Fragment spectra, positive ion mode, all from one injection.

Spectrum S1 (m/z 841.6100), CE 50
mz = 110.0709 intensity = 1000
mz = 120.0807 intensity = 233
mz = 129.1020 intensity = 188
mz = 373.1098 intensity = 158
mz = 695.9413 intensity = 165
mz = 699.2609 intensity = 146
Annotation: Unassigned. The spectrum may be mixed. RT 17.2 min.

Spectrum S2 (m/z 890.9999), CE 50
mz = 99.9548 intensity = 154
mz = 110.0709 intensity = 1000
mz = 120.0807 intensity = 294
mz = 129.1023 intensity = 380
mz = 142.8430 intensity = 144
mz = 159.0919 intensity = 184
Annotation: Unassigned. The spectrum may be mixed. RT 17.0 min.

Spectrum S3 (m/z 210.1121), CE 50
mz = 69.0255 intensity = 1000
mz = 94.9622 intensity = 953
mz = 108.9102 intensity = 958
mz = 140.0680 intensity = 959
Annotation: Best ion formula, uncertain: C11H16NO3+. Some main peaks are unassigned, so the spectrum may be mixed. RT 16.7 min.

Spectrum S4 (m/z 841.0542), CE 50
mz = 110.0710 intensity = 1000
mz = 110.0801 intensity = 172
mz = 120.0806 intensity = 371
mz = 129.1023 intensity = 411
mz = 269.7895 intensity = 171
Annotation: Unknown. The spectrum may be mixed. RT 16.8 min.

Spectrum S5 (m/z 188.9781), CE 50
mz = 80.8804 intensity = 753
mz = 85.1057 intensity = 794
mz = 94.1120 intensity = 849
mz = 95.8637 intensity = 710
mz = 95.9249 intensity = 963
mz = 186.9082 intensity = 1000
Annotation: Likely inorganic or metal-containing ion. RT 16.9 min.

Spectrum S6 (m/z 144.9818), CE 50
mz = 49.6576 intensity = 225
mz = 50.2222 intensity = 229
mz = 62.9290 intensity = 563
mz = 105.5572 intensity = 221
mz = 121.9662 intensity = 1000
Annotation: Likely inorganic or metal-containing ion. The spectrum may be mixed. RT 16.9 min.

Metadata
Mass spectrometer: Thermo Orbitrap Exploris 240
Run details: run type: blank
Data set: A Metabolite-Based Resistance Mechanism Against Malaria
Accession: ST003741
